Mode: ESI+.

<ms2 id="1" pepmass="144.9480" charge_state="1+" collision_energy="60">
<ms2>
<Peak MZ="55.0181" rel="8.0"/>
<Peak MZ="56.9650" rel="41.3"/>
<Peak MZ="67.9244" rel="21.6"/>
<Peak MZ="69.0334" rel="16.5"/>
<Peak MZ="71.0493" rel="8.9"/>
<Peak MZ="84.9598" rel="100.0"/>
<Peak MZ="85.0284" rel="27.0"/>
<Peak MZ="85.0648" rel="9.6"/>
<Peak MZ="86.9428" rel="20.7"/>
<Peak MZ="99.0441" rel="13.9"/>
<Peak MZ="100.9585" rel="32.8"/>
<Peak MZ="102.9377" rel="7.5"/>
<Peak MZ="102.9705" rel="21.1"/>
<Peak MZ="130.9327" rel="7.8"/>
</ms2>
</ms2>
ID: Reads as inorganic or metal-containing ion. Confidence 0.80. tR 681 s.

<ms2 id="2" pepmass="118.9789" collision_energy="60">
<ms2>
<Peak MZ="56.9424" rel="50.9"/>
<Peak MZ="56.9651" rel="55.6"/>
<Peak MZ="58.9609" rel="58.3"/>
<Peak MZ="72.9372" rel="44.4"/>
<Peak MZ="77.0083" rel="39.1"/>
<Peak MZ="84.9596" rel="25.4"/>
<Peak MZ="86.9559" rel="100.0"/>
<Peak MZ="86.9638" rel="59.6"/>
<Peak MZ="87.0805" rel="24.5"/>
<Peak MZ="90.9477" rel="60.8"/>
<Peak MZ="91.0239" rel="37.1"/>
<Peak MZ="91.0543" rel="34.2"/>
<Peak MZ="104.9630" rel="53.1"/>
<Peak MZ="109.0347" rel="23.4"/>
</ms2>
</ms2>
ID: Reads as inorganic or metal-containing ion. Confidence 0.80. The spectrum may be mixed. tR 681 s.

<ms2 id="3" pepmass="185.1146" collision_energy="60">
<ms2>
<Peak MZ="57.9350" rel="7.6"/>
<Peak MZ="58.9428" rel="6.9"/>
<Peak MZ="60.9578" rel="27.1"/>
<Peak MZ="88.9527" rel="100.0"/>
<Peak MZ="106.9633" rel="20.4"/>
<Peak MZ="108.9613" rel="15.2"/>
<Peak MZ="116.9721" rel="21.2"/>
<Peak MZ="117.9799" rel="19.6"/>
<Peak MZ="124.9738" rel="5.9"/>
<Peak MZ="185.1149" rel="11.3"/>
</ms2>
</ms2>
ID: Reads as inorganic or metal-containing ion. Confidence 0.80. The spectrum may be mixed. tR 681 s.

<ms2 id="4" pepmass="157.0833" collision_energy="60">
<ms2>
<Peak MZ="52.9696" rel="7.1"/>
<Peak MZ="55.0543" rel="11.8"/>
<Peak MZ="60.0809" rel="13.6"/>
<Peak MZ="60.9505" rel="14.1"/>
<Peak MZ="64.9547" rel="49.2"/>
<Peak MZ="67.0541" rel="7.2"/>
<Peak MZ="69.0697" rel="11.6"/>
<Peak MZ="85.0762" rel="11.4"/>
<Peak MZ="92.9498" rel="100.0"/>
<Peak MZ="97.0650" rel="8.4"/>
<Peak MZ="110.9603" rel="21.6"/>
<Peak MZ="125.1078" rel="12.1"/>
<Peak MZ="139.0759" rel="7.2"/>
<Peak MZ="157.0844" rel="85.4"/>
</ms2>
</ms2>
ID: Unassigned. tR 682 s.

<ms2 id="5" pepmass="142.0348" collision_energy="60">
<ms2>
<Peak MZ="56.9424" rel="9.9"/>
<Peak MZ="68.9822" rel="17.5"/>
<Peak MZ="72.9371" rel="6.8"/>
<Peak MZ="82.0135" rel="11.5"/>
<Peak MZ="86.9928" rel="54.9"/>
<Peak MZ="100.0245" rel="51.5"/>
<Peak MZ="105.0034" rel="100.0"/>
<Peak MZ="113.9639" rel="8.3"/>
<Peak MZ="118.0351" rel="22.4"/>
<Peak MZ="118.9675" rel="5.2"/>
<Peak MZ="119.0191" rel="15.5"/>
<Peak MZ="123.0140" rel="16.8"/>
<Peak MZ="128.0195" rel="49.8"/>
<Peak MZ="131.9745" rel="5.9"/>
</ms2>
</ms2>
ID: Precursor loses C2H2O to 100.0245, C2H4O2 to 82.0135. tR 682 s.

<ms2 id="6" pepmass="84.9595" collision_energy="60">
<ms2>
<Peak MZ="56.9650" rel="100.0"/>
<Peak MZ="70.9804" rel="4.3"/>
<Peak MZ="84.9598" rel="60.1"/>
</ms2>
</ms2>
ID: Reads as inorganic or metal-containing ion. Confidence 0.80. tR 682 s.

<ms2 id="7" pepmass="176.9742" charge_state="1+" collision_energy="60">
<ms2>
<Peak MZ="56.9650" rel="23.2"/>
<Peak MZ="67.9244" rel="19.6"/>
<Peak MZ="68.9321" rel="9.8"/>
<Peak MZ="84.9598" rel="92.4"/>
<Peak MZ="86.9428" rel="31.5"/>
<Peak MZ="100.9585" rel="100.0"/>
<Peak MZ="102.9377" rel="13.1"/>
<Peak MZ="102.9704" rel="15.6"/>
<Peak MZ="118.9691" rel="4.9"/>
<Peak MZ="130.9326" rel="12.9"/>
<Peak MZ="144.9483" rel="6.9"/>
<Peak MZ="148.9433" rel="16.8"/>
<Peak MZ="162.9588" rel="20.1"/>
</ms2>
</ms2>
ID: Reads as inorganic or metal-containing ion. Confidence 0.80. tR 682 s.

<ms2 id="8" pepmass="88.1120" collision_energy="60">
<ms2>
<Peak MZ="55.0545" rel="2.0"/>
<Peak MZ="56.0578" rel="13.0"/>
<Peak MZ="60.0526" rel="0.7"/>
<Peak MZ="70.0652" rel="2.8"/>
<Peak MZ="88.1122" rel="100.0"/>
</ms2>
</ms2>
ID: Tentative composition C5H14N+. tR 682 s.

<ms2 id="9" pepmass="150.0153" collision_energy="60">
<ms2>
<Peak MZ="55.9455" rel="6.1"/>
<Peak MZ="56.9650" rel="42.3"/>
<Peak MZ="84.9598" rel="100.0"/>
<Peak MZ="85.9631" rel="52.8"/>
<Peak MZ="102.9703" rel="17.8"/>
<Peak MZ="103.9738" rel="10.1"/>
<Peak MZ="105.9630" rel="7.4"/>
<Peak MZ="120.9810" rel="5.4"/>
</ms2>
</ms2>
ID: Reads as inorganic or metal-containing ion. Confidence 0.80. The spectrum may be mixed. tR 682 s.

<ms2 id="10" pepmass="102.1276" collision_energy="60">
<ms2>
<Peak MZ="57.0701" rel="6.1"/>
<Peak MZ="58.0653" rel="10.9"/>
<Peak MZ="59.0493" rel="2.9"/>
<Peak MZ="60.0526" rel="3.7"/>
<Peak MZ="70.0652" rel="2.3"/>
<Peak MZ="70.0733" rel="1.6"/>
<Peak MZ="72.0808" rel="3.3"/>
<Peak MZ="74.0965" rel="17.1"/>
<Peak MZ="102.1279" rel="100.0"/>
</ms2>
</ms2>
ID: Tentatively Triethylamine, CCN(CC)CC (C6H15N, [M+H]+). Class: Organonitrogen compounds. Confidence 0.62. tR 683 s.
Peak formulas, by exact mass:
57.0701: C4H9+ loss of C2H7N
58.0653: C3H8N+ loss of C3H8
72.0808: C4H10N+ loss of C2H6
74.0965: C4H12N+ loss of C2H4
102.1279: C6H16N+ precursor
Possible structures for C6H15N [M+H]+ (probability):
Triethylamine, CCN(CC)CC 0.62
none of these 0.38

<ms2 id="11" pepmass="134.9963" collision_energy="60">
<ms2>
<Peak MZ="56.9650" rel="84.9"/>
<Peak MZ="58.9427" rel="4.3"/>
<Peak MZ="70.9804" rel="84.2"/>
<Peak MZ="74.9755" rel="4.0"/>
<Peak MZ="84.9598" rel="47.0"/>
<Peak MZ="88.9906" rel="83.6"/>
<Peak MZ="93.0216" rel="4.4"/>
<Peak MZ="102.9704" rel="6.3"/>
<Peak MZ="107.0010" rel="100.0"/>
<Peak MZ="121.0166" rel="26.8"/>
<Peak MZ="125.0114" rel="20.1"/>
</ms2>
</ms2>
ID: Reads as calcium adduct ion (CaC2H7O4+). Confidence 0.93. tR 683 s.

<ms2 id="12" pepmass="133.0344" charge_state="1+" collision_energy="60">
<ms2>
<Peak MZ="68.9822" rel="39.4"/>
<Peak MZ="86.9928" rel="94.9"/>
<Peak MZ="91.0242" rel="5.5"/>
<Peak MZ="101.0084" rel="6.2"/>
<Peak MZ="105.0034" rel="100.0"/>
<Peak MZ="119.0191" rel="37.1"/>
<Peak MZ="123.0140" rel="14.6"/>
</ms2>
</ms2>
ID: Reads as magnesium adduct ion (MgC3H9O4+). Confidence 0.97. tR 684 s.

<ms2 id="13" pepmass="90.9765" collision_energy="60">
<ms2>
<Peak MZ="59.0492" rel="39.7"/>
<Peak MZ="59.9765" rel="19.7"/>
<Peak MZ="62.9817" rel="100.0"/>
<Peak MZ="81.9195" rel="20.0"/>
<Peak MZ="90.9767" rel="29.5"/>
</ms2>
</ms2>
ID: Reads as inorganic or metal-containing ion. Confidence 0.80. tR 684 s.

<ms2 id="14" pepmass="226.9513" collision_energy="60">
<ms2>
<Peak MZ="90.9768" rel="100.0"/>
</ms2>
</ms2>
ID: Reads as salt cluster ion (C3H3O6Na4+). Confidence 0.97. tR 684 s.

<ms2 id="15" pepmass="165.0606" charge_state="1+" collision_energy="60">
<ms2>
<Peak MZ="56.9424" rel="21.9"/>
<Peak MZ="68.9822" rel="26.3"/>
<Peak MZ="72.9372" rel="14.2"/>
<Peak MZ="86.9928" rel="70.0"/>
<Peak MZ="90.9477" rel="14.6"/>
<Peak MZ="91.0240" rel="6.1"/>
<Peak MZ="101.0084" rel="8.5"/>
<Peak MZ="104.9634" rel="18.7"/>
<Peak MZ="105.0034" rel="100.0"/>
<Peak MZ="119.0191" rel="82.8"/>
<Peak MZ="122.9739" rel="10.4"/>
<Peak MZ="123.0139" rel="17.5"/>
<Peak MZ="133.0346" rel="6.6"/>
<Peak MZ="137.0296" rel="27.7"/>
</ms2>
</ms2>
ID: Reads as magnesium adduct ion (MgC4H13O5+). Confidence 0.82. The spectrum may be mixed. tR 684 s.

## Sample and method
Mass spectrometer: Thermo Q Exactive Orbitrap
Run details: material: cytokinin standard mix; run type: standard; method: positive mode, data-dependent top5 MS2; chromatography: Reversed phase; ACQUITY UPLC BEH C18 (100 x 2.1mm,1.7um)
Dataset: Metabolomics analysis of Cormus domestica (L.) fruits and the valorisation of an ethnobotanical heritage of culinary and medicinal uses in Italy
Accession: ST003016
